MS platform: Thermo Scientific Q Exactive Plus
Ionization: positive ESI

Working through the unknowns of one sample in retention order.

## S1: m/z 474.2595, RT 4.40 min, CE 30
m/z 72.0812 intensidad 3;
m/z 84.0809 intensidad 1;
m/z 100.0757 intensidad 1;
m/z 111.0553 intensidad 1;
m/z 123.0438 intensidad 7 C7H7O2+;
m/z 132.0442 intensidad 9 C8H6NO+;
m/z 165.0544 intensidad 7 C9H9O3+;
m/z 194.0667 intensidad 2;
m/z 222.1125 intensidad 34 C12H16NO3+;
m/z 223.1157 intensidad 2;
m/z 236.1282 intensidad 3;
m/z 242.0925 intensidad 3;
m/z 259.1188 intensidad 7;
m/z 284.1137 intensidad 6 C13H18NO6+;
m/z 302.1245 intensidad 11 C16H18N2O4+•;
m/z 327.1219 intensidad 3;
m/z 345.1305 intensidad 100 C17H19N3O5+•;
m/z 346.1327 intensidad 9;
m/z 457.2310 intensidad 1;
m/z 474.2593 intensidad 39 C25H36N3O6+ (precursor)
[M+H]+ of C25H35N3O6; best candidate, uncertain: Di-dihydrocaffeoyl spermidine, O=C(CCc1ccc(O)c(O)c1)NCCCCNCCCNC(=O)CCc1ccc(O)c(O)c1. Class: Phenols. The spectrum may be mixed.
Structure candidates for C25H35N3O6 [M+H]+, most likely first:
- Di-dihydrocaffeoyl spermidine, O=C(CCc1ccc(O)c(O)c1)NCCCCNCCCNC(=O)CCc1ccc(O)c(O)c1 0.67
- NCCCNCCCCN(C(=O)CCc1ccc(O)c(O)c1)C(=O)CCc1ccc(O)c(O)c1 0.04
- NCCCN(CCCCNC(=O)CCc1ccc(O)c(O)c1)C(=O)CCc1ccc(O)c(O)c1 0.04
- NCCCCN(CCCNC(=O)CCc1ccc(O)c(O)c1)C(=O)CCc1ccc(O)c(O)c1 0.04
- something else 0.21

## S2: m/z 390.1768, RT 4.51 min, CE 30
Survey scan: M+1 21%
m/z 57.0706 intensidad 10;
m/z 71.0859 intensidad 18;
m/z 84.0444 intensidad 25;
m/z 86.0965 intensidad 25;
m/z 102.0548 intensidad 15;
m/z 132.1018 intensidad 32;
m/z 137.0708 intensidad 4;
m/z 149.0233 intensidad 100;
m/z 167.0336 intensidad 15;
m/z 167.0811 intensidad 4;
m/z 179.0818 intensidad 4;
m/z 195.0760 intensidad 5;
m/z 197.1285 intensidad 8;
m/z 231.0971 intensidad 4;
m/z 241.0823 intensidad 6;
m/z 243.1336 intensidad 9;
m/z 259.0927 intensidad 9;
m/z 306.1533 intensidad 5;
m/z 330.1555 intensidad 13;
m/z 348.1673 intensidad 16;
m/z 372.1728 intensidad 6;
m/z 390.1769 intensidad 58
Losses from the precursor: C2H2O to 348.1673, C2H4O2 to 330.1555. Low-mass fragments fit 132.1018 C6H14NO2+, 102.0548 C4H8NO2+, 86.0965 C5H12N+, 84.0444 C4H6NO+, 71.0859 C5H11+, 57.0706 C4H9+. No confident formula. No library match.

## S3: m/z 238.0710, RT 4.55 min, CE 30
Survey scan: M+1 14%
m/z 68.0499 intensidad 7 C4H6N+;
m/z 81.0337 intensidad 2;
m/z 84.0445 intensidad 22 C4H6NO+;
m/z 86.0965 intensidad 3;
m/z 87.0442 intensidad 3;
m/z 89.0598 intensidad 100;
m/z 96.0443 intensidad 5 C5H6NO+;
m/z 107.0491 intensidad 2;
m/z 107.0703 intensidad 4;
m/z 114.0549 intensidad 52 C5H8NO2+;
m/z 120.0809 intensidad 2;
m/z 133.0859 intensidad 33;
m/z 142.0498 intensidad 99 C6H8NO3+ (C5H4O2 lost);
m/z 143.0534 intensidad 3;
m/z 164.0706 intensidad 16 C9H10NO2+ (C2H2O3 lost);
m/z 170.0444 intensidad 5 C7H8NO4+ (C4H4O lost);
m/z 177.1120 intensidad 2;
m/z 192.0652 intensidad 6 C10H10NO3+ (CH2O2 lost);
m/z 192.1008 intensidad 2;
m/z 195.1205 intensidad 2;
m/z 228.2645 intensidad 2;
m/z 238.0712 intensidad 9 C11H12NO5+ (precursor)
The ion is C11H12NO5+.

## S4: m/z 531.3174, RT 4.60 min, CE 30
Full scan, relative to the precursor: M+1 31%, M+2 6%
m/z 59.0355 intensidad 5;
m/z 59.9032 intensidad 2;
m/z 70.0658 intensidad 3;
m/z 72.0812 intensidad 2;
m/z 84.0810 intensidad 2;
m/z 86.0970 intensidad 2;
m/z 100.0754 intensidad 4;
m/z 112.1118 intensidad 4 C7H14N+;
m/z 123.0438 intensidad 11 C7H7O2+ (piece *Cc1ccc(O)c(O)c1);
m/z 129.1025 intensidad 2;
m/z 165.0541 intensidad 13 C9H9O3+ (piece *C(=O)CCc1ccc(O)c(O)c1);
m/z 193.0336 intensidad 2;
m/z 193.0509 intensidad 2;
m/z 222.1125 intensidad 100 C12H16NO3+ (piece *CCCNC(=O)CCc1ccc(O)c(O)c1);
m/z 222.1349 intensidad 3;
m/z 223.1162 intensidad 3;
m/z 293.1857 intensidad 58 C16H25N2O3+ (piece *CCCCNCCCNC(=O)CCc1ccc(O)c(O)c1);
m/z 294.1890 intensidad 5;
m/z 325.8629 intensidad 2;
m/z 421.4324 intensidad 2;
m/z 467.0573 intensidad 2;
m/z 531.3175 intensidad 71 C28H43N4O6+ (precursor)
Likely Kukoamine A, O=C(CCc1ccc(O)c(O)c1)NCCCNCCCCNCCCNC(=O)CCc1ccc(O)c(O)c1 (C28H42N4O6, [M+H]+). Class: Phenols.
Structure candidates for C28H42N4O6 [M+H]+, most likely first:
- Kukoamine A, O=C(CCc1ccc(O)c(O)c1)NCCCNCCCCNCCCNC(=O)CCc1ccc(O)c(O)c1 0.81
- Kukoamine B, NCCCN(CCCCNCCCNC(=O)CCc1ccc(O)c(O)c1)C(=O)CCc1ccc(O)c(O)c1 0.14
- something else 0.05

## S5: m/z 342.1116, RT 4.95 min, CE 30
m/z 70.0655 intensidad 6 C4H8N+;
m/z 86.0964 intensidad 4;
m/z 87.0440 intensidad 13 C4H7O2+;
m/z 89.0598 intensidad 15 C4H9O2+;
m/z 93.0332 intensidad 4 C6H5O+;
m/z 103.0388 intensidad 68 C4H7O3+;
m/z 108.0441 intensidad 12 C6H6NO+;
m/z 109.0760 intensidad 5 C6H9N2+;
m/z 127.0862 intensidad 5 C6H11N2O+;
m/z 131.0700 intensidad 4 C6H11O3+;
m/z 133.0859 intensidad 11 C6H13O3+;
m/z 134.0599 intensidad 26 C8H8NO+;
m/z 147.0650 intensidad 27 C6H11O4+;
m/z 150.0543 intensidad 4;
m/z 162.0658 intensidad 7 C8H8N3O+;
m/z 163.0964 intensidad 5 C7H15O4+;
m/z 191.0914 intensidad 32 C8H15O5+;
m/z 198.0218 intensidad 57 C8H8NO3S+;
m/z 279.1436 intensidad 100;
m/z 280.1467 intensidad 5;
m/z 297.1542 intensidad 36;
m/z 342.1122 intensidad 70 C14H20N3O5S+ (precursor)
Tentative composition C14H20N3O5S+. The spectrum may be mixed.

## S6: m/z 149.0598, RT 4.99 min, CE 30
m/z 65.0392 intensidad 12 C5H5+ (C4H4O2 lost);
m/z 89.9402 intensidad 9;
m/z 103.0542 intensidad 69 C8H7+ (CH2O2 lost);
m/z 121.0282 intensidad 52 C7H5O2+ (C2H4 lost);
m/z 121.0397 intensidad 11;
m/z 131.0489 intensidad 100 C9H7O+ (H2O lost);
m/z 149.0597 intensidad 41 C9H9O2+ (precursor)
Ion C9H9O2+, likely [M+H]+ of C9H8O2; structure open. The spectrum may be mixed.

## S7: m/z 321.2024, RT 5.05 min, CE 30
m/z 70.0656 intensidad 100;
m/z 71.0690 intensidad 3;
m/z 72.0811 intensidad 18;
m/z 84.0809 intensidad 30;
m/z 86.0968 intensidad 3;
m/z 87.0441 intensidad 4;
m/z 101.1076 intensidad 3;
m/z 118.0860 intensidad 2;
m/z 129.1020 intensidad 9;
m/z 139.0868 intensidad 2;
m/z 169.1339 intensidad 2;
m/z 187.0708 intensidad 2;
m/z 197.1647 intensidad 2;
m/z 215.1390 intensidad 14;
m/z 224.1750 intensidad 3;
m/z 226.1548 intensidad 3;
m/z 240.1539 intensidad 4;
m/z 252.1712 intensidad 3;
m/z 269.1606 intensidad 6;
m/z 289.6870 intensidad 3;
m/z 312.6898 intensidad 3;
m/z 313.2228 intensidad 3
Low-mass fragments fit 129.1020 C6H13N2O+, 84.0809 C5H10N+, 72.0811 C4H10N+, 70.0656 C4H8N+. Ranked ion formulas (unconfirmed): C14H29N2O6+ (66% of fragment height); C15H33N2OS2+ (55% of fragment height); C15H25N6O2+ (69% of fragment height). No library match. The spectrum may be mixed.

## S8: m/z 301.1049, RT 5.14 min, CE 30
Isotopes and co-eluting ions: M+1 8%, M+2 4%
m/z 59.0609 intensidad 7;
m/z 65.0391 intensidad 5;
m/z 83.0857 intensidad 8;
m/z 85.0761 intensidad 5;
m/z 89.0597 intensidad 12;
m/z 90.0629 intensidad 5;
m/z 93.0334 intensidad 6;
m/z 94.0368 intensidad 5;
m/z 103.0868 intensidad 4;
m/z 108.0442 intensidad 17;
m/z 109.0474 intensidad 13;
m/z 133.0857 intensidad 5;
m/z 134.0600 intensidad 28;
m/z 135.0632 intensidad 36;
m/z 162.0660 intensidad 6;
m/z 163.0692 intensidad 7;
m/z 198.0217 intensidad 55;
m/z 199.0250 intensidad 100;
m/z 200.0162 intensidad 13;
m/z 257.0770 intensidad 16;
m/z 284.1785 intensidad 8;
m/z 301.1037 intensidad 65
Ion C12H18N3O4S+, likely [M+H]+ of C12H17N3O4S; structure open. What was isolated is the M+1 isotope of that ion.

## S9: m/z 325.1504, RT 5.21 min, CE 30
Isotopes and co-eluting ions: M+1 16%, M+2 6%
m/z 60.0561 intensidad 10;
m/z 70.0658 intensidad 3;
m/z 84.0809 intensidad 3;
m/z 86.0602 intensidad 2;
m/z 93.0365 intensidad 4;
m/z 100.0503 intensidad 4;
m/z 143.0561 intensidad 15 C4H7N4O2+;
m/z 147.0433 intensidad 2;
m/z 181.0857 intensidad 97 C10H13O3+;
m/z 182.0893 intensidad 5;
m/z 233.0596 intensidad 3;
m/z 251.0691 intensidad 6;
m/z 269.0802 intensidad 5;
m/z 279.0647 intensidad 13;
m/z 297.0746 intensidad 7;
m/z 307.0591 intensidad 8;
m/z 325.1500 intensidad 100 C14H21N4O5+ (precursor)
Tentative composition C14H21N4O5+.

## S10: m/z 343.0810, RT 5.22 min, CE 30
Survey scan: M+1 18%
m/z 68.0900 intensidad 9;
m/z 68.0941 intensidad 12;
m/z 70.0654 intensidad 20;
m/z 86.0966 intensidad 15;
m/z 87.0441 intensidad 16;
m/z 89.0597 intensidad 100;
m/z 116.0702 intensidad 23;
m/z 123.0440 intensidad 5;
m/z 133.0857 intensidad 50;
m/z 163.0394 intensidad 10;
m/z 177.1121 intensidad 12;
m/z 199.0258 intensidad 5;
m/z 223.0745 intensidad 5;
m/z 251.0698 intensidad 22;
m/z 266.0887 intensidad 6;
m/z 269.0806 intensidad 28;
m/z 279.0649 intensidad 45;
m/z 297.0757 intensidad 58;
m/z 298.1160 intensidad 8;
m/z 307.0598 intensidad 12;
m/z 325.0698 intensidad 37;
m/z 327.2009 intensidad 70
Losses from the precursor: H2O to 325.0698, CH2O2 to 297.0757, CH2O2 + H2O to 279.0649, C2H2O3 to 269.0806. Low-mass fragments fit 133.0857 C6H13O3+, 123.0440 C7H7O2+, 116.0702 C5H10NO2+, 89.0597 C4H9O2+, 87.0441 C4H7O2+, 86.0966 C5H12N+, 70.0654 C4H8N+. No confident formula. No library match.

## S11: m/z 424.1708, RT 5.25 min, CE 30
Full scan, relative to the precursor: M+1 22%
m/z 60.0336 intensidad 6;
m/z 70.0656 intensidad 17 C4H8N+;
m/z 84.0444 intensidad 60 C4H6NO+;
m/z 86.0964 intensidad 6 C5H12N+;
m/z 102.0549 intensidad 43 C4H8NO2+;
m/z 120.0805 intensidad 70 C8H10N+;
m/z 129.0651 intensidad 11 C5H9N2O2+;
m/z 130.0498 intensidad 9 C5H8NO3+;
m/z 133.1611 intensidad 6;
m/z 166.0862 intensidad 100 C9H12NO2+;
m/z 167.0806 intensidad 8 C8H11N2O2+;
m/z 194.9514 intensidad 6;
m/z 195.0761 intensidad 12 C9H11N2O3+;
m/z 213.0865 intensidad 9 C9H13N2O4+;
m/z 231.0965 intensidad 14 C9H15N2O5+;
m/z 241.0814 intensidad 20 C10H13N2O5+;
m/z 259.0925 intensidad 26 C10H15N2O6+;
m/z 277.1188 intensidad 17 C14H17N2O4+;
m/z 424.1694 intensidad 12 C19H26N3O8+ (precursor)
[M+H]+ of C19H25N3O8; a weak lead is Glu-Glu-Phe, NC(CCC(=O)O)C(=O)NC(CCC(=O)O)C(=O)NC(Cc1ccccc1)C(=O)O or something close to it. Class: Polypeptides.
Structure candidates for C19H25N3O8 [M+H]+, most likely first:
- Glu-Glu-Phe, NC(CCC(=O)O)C(=O)NC(CCC(=O)O)C(=O)NC(Cc1ccccc1)C(=O)O 0.68
- something else 0.32

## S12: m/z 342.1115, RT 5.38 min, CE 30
m/z 58.0657 intensidad 65 C3H8N+;
m/z 65.0391 intensidad 5 C5H5+;
m/z 70.0657 intensidad 4;
m/z 86.0967 intensidad 8 C5H12N+;
m/z 87.0441 intensidad 9 C4H7O2+;
m/z 89.0598 intensidad 9 C4H9O2+;
m/z 93.0335 intensidad 7 C6H5O+;
m/z 103.0388 intensidad 11 C4H7O3+;
m/z 108.0445 intensidad 17 C6H6NO+;
m/z 109.0760 intensidad 5 C6H9N2+;
m/z 127.0866 intensidad 5 C6H11N2O+;
m/z 133.0860 intensidad 6 C6H13O3+;
m/z 134.0599 intensidad 40 C8H8NO+;
m/z 150.0550 intensidad 4 C8H8NO2+;
m/z 162.0660 intensidad 10 C8H8N3O+;
m/z 198.0218 intensidad 100 C8H8NO3S+;
m/z 237.0909 intensidad 8 C8H17N2O4S+;
m/z 265.0856 intensidad 45 C9H17N2O5S+ (C5H3N lost);
m/z 282.0890 intensidad 11;
m/z 297.1123 intensidad 65;
m/z 299.1278 intensidad 7;
m/z 342.1120 intensidad 82 C14H20N3O5S+ (precursor)
Tentative composition C14H20N3O5S+. The spectrum may be mixed.

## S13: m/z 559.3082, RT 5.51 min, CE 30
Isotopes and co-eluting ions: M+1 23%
m/z 68.0984 intensidad 15;
m/z 68.1022 intensidad 11;
m/z 72.0811 intensidad 60 C4H10N+;
m/z 84.0445 intensidad 8 C4H6NO+;
m/z 86.0965 intensidad 86 C5H12N+;
m/z 102.0553 intensidad 11 C4H8NO2+;
m/z 116.0922 intensidad 7;
m/z 143.1177 intensidad 100 C7H15N2O+;
m/z 169.0604 intensidad 11 C7H9N2O3+;
m/z 171.1126 intensidad 61 C8H15N2O2+;
m/z 187.0709 intensidad 17 C7H11N2O4+;
m/z 211.1804 intensidad 14 C12H23N2O+;
m/z 239.1754 intensidad 7 C13H23N2O2+;
m/z 254.1496 intensidad 10 C12H20N3O3+;
m/z 282.1442 intensidad 8 C13H20N3O4+;
m/z 300.1553 intensidad 18 C13H22N3O5+;
m/z 314.1353 intensidad 7 C13H20N3O6+;
m/z 357.1761 intensidad 23 C15H25N4O6+;
m/z 371.1932 intensidad 8 C16H27N4O6+;
m/z 442.2647 intensidad 31 C20H36N5O6+;
m/z 470.2603 intensidad 58 C21H36N5O7+ (C3H7NO2 lost);
m/z 559.3053 intensidad 40 C24H43N6O9+ (precursor)
Ion C24H43N6O9+, likely [M+H]+ of C24H42N6O9; structure open.

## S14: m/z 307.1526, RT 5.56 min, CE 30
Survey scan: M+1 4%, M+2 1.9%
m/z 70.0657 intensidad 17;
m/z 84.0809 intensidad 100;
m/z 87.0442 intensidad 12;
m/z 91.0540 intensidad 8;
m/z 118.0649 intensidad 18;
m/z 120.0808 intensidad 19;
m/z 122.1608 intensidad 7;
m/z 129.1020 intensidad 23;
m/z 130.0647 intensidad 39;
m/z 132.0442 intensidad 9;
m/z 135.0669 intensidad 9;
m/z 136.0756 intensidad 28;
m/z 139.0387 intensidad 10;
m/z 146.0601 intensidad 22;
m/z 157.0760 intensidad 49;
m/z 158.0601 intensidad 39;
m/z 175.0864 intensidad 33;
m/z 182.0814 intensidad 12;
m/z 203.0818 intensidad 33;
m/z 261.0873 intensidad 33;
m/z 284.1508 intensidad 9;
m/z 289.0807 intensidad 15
Low-mass fragments fit 157.0760 C10H9N2+, 139.0387 C7H7O3+, 136.0756 C8H10NO+, 130.0647 C9H8N+, 129.1020 C6H13N2O+, 120.0808 C8H10N+, 118.0649 C8H8N+, 91.0540 C7H7+, 87.0442 C4H7O2+, 84.0809 C5H10N+, 70.0657 C4H8N+. No confident formula. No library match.

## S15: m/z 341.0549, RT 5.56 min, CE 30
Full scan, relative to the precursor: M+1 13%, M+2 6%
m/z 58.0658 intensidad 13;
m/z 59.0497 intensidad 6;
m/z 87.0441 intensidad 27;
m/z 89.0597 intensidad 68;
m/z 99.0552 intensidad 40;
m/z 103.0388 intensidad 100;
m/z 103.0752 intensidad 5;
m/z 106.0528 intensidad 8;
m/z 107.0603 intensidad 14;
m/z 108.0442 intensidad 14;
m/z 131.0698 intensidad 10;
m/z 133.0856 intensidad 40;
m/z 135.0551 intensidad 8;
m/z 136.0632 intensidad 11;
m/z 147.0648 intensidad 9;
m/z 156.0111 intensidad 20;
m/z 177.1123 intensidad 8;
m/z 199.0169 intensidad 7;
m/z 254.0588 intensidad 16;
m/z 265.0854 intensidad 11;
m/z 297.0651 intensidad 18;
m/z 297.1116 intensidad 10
Losses from the precursor: CO2 to 297.0651. Ranked ion formulas (unconfirmed): C12H13N4O6S+ (89% of fragment height). Top candidate: [M+H]+ of C12H12N4O6S. Assuming C12H13N4O6S+: fragment formulas: 297.0651 C11H13N4O4S+, 254.0588 C10H12N3O3S+, 199.0169 C7H7N2O3S+, 156.0111 C6H6NO2S+, 135.0551 C7H7N2O+, 108.0442 C6H6NO+, 107.0603 C6H7N2+, 103.0388 C4H7O3+, 99.0552 C4H7N2O+, 89.0597 C4H9O2+, 87.0441 C4H7O2+, 59.0497 C3H7O+, 58.0658 C3H8N+. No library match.

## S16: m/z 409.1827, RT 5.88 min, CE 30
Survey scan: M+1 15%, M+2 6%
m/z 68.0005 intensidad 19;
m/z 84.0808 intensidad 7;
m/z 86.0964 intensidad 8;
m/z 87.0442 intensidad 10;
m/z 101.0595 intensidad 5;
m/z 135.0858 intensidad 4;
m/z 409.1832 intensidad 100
Low-mass fragments fit 101.0595 C5H9O2+, 87.0442 C4H7O2+, 86.0964 C5H12N+, 84.0808 C5H10N+. No confident formula. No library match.

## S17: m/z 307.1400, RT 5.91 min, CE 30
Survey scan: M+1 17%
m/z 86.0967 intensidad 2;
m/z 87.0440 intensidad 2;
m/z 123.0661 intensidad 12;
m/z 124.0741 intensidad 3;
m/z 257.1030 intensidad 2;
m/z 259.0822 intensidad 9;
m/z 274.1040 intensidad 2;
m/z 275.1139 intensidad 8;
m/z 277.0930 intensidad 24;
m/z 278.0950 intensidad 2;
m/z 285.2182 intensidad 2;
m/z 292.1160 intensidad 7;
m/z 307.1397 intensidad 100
The ion is C13H24NO5S+. What was isolated is the M+1 isotope of that ion.

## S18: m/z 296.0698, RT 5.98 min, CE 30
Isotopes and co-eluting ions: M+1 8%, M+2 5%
m/z 59.0497 intensidad 9 C3H7O+;
m/z 65.0392 intensidad 9 C5H5+;
m/z 87.0442 intensidad 15 C4H7O2+;
m/z 89.0596 intensidad 25 C4H9O2+;
m/z 93.0335 intensidad 11 C6H5O+;
m/z 98.0476 intensidad 11;
m/z 99.0551 intensidad 52 C4H7N2O+ (piece *Nc1cc(C)on1);
m/z 103.0388 intensidad 47 C4H7O3+;
m/z 108.0444 intensidad 22 C6H6NO+;
m/z 120.0808 intensidad 6 C8H10N+;
m/z 131.0701 intensidad 7 C6H11O3+;
m/z 133.0858 intensidad 11;
m/z 134.0597 intensidad 54 C8H8NO+ (piece *c1ccc(NC(C)=O)cc1);
m/z 150.0548 intensidad 8 C8H8NO2+;
m/z 156.0111 intensidad 10 C6H6NO2S+;
m/z 162.0661 intensidad 6 C8H8N3O+;
m/z 175.0962 intensidad 9;
m/z 182.0267 intensidad 7 C8H8NO2S+;
m/z 198.0215 intensidad 64 C8H8NO3S+ (piece *S(=O)(=O)c1ccc(NC(C)=O)cc1);
m/z 269.1596 intensidad 6;
m/z 279.1437 intensidad 14;
m/z 296.0699 intensidad 100 C12H14N3O4S+ (precursor)
Likely Acetyl-sulfamethoxazole, CC(=O)Nc1ccc(S(=O)(=O)Nc2cc(C)on2)cc1 (C12H13N3O4S, [M+H]+).
Structure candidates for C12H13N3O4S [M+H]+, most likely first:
- Acetyl-sulfamethoxazole, CC(=O)Nc1ccc(S(=O)(=O)Nc2cc(C)on2)cc1 0.80
- CC(=O)Nc1ccc(S(=O)(=O)Nc2nc(C)co2)cc1 (in silico) 0.03
- something else 0.17

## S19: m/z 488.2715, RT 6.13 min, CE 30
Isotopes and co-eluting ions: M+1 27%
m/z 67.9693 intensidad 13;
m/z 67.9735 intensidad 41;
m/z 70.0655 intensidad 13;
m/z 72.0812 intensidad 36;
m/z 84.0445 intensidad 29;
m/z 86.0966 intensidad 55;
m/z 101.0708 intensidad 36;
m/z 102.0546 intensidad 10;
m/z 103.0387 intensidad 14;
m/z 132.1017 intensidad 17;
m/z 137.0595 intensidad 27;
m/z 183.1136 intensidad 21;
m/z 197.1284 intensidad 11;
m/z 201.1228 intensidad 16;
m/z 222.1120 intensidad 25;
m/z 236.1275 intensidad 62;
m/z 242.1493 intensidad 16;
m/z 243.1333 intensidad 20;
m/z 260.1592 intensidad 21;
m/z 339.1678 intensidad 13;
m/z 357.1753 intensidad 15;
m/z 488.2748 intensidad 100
Low-mass fragments fit 132.1017 C6H14NO2+, 103.0387 C4H7O3+, 102.0546 C4H8NO2+, 101.0708 C4H9N2O+, 86.0966 C5H12N+, 84.0445 C4H6NO+, 72.0812 C4H10N+, 70.0655 C4H8N+. No confident formula. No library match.

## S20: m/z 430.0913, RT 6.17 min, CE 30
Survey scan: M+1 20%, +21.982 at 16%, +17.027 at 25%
m/z 68.0306 intensidad 6;
m/z 68.0345 intensidad 4;
m/z 70.0655 intensidad 5 C4H8N+;
m/z 86.0964 intensidad 5 C5H12N+;
m/z 87.0443 intensidad 6 C4H7O2+;
m/z 89.0597 intensidad 10 C4H9O2+;
m/z 92.0495 intensidad 9 C6H6N+ (piece *c1ccc(N)cc1);
m/z 93.0574 intensidad 7;
m/z 99.0551 intensidad 21 C4H7N2O+;
m/z 103.0389 intensidad 11 C4H7O3+;
m/z 108.0442 intensidad 19 C6H6NO+;
m/z 111.0555 intensidad 6 C5H7N2O+;
m/z 133.0859 intensidad 7 C6H13O3+;
m/z 141.0184 intensidad 3;
m/z 147.0791 intensidad 6;
m/z 156.0112 intensidad 50 C6H6NO2S+ (piece *S(=O)(=O)c1ccc(N)cc1);
m/z 160.0870 intensidad 4;
m/z 174.0223 intensidad 4 C6H8NO3S+;
m/z 188.0814 intensidad 6 C10H10N3O+;
m/z 254.0318 intensidad 4;
m/z 254.0590 intensidad 100 C10H12N3O3S+ (piece *N(c1cc(C)on1)S(=O)(=O)c1ccc(N)cc1);
m/z 255.0625 intensidad 4
Likely Cc1cc(N(C2OC(C(=O)O)C(O)C(O)C2O)S(=O)(=O)c2ccc(N)cc2)no1 (C16H19N3O9S, [M+H]+).
Structure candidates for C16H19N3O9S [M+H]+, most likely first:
- Cc1cc(N(C2OC(C(=O)O)C(O)C(O)C2O)S(=O)(=O)c2ccc(N)cc2)no1 0.70
- Cc1cc(N(C(=O)C2OC(O)C(O)C(O)C2O)S(=O)(=O)c2ccc(N)cc2)no1 0.04
- something else 0.26

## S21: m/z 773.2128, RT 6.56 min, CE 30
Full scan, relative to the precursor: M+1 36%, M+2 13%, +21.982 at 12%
m/z 69.0337 intensidad 1;
m/z 70.0653 intensidad 1;
m/z 71.0495 intensidad 2;
m/z 83.0492 intensidad 8 C5H7O+;
m/z 85.0284 intensidad 11 C4H5O2+;
m/z 97.0280 intensidad 3;
m/z 111.0439 intensidad 3;
m/z 127.0384 intensidad 2;
m/z 129.0537 intensidad 3;
m/z 145.0490 intensidad 2;
m/z 147.0652 intensidad 2;
m/z 172.0143 intensidad 1;
m/z 182.2046 intensidad 1;
m/z 203.0107 intensidad 1;
m/z 303.0496 intensidad 100 C15H11O7+;
m/z 304.0531 intensidad 7;
m/z 449.3686 intensidad 1;
m/z 465.1025 intensidad 7 C21H21O12+;
m/z 466.1042 intensidad 1;
m/z 746.1552 intensidad 1;
m/z 769.4409 intensidad 1;
m/z 771.4533 intensidad 1
Ion C33H41O21+, likely [M+H]+ of C33H40O21; structure open.
Structure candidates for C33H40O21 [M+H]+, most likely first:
- CC1OC(OC2C(Oc3c(-c4ccc(O)c(O)c4)oc4cc(OC5OC(CO)C(O)C(O)C5O)cc(O)c4c3=O)OC(CO)C(O)C2O)C(O)C(O)C1O 0.08
- CC1OC(OCC2OC(Oc3c(-c4ccc(O)cc4)oc4cc(O)c(OC5OC(CO)C(O)C(O)C5O)c(O)c4c3=O)C(O)C(O)C2O)C(O)C(O)C1O 0.04
- CC1OC(OCC2OC(Oc3cc(O)c4c(=O)c(OC5OC(CO)C(O)C(O)C5O)c(-c5ccc(O)c(O)c5)oc4c3)C(O)C(O)C2O)C(O)C(O)C1O 0.03
- something else 0.85

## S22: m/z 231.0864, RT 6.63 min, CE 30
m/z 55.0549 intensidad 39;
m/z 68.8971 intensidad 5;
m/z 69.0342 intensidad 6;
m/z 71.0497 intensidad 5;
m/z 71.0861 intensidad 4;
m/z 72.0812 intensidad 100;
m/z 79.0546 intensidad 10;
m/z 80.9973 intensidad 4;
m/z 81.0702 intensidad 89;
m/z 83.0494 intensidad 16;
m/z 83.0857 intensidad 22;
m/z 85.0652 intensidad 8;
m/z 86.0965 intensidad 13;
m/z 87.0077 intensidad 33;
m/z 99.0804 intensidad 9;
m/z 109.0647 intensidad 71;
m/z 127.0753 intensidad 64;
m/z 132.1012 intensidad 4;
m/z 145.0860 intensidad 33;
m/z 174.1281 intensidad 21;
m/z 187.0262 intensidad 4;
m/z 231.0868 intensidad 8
Losses from the precursor: C3H2O3 to 145.0860, C6H8O6 to 55.0549. Low-mass fragments fit 145.0860 C7H13O3+, 127.0753 C7H11O2+, 109.0647 C7H9O+, 99.0804 C6H11O+, 87.0077 C3H3O3+, 85.0652 C5H9O+, 83.0857 C6H11+, 83.0494 C5H7O+, 81.0702 C6H9+, 79.0546 C6H7+, 72.0812 C4H10N+, 71.0497 C4H7O+, 55.0549 C4H7+. No confident formula. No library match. The spectrum may be mixed.
